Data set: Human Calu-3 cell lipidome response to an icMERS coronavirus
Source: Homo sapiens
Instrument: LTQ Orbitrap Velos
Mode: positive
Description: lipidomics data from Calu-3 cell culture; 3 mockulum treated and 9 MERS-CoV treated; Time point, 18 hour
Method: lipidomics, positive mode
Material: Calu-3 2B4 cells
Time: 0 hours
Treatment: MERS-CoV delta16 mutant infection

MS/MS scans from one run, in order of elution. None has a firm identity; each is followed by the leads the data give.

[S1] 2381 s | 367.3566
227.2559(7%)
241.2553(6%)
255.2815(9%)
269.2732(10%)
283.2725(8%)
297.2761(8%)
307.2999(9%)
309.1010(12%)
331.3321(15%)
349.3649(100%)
Ion formula C24H47O2+; adduct and structure open. This scan alone may not settle the call. Much of the strong signal is not assigned to this ion.

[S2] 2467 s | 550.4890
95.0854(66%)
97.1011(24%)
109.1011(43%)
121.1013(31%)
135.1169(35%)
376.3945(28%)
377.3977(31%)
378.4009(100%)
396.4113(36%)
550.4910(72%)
Small ions: 135.1169 C10H15+, 121.1013 C9H13+, 109.1011 C8H13+, 97.1011 C7H13+, 95.0854 C7H11+.

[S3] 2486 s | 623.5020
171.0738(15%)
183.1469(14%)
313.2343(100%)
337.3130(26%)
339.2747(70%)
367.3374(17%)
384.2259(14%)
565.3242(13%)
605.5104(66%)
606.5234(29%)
Ion formula C41H67O4+; adduct and structure open. This scan alone may not settle the call.

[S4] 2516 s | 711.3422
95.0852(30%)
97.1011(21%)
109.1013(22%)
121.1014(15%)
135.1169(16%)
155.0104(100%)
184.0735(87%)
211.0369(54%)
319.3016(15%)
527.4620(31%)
Small ions: 135.1169 C10H15+, 121.1014 C9H13+, 109.1013 C8H13+, 97.1011 C7H13+, 95.0852 C7H11+.

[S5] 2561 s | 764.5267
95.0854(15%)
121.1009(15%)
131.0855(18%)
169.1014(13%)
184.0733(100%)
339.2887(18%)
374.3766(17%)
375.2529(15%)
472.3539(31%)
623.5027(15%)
Small ions: 169.1014 C13H13+, 131.0855 C10H11+, 121.1009 C9H13+, 95.0854 C7H11+.

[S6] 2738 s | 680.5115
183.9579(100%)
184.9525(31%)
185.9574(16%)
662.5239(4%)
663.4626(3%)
Reads as inorganic or metal-containing ion. Confidence 0.65.

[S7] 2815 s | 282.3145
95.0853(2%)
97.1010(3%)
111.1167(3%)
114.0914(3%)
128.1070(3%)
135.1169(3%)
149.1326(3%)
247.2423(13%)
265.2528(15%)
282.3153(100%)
Small ions: 111.1167 C8H15+, 97.1010 C7H13+.

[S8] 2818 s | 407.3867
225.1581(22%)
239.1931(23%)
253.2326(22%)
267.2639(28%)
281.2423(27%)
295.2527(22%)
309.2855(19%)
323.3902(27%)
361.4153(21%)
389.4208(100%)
Ion formula C27H51O2+; adduct and structure open. This scan alone may not settle the call. Much of the strong signal is not assigned to this ion.

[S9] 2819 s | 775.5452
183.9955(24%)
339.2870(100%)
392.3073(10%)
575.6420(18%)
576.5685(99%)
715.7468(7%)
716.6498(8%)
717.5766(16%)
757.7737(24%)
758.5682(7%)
Tentative composition C42H80O10P+.

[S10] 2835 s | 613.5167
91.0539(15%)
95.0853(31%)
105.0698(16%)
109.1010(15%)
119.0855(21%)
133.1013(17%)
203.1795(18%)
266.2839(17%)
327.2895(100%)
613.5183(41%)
Tentative composition C40H69O4+.
Peak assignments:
- 91.0539 C7H7+
- 95.0853 C7H11+
- 105.0698 C8H9+
- 109.1010 C8H13+
- 119.0855 C9H11+
- 133.1013 C10H13+
- 203.1795 C15H23+
- 327.2895 C20H39O3+
- 613.5183 C40H69O4+ precursor

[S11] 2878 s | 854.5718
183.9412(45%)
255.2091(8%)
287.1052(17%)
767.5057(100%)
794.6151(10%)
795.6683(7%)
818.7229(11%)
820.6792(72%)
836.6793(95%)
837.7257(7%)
Tentative composition C43H85NO13P+. Another ion of the same compound would help confirm this. Much of the strong signal is not assigned to this ion.

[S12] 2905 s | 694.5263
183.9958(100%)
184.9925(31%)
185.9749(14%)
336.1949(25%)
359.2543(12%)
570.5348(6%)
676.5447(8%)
Tentative composition C37H75NO8P+. What was isolated is the M+2 isotope of that ion.

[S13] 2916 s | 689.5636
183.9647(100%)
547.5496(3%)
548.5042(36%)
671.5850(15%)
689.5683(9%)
Reads as inorganic or metal-containing ion. Confidence 0.65.

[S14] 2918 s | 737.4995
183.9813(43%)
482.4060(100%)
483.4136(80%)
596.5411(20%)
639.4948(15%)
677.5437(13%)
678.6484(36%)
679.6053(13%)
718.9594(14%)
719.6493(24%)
Tentative composition C44H70N2O5P+. Another ion of the same compound would help confirm this.

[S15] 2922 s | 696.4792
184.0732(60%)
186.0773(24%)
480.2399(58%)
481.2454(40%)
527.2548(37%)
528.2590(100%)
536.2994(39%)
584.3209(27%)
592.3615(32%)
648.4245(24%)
Unassigned.
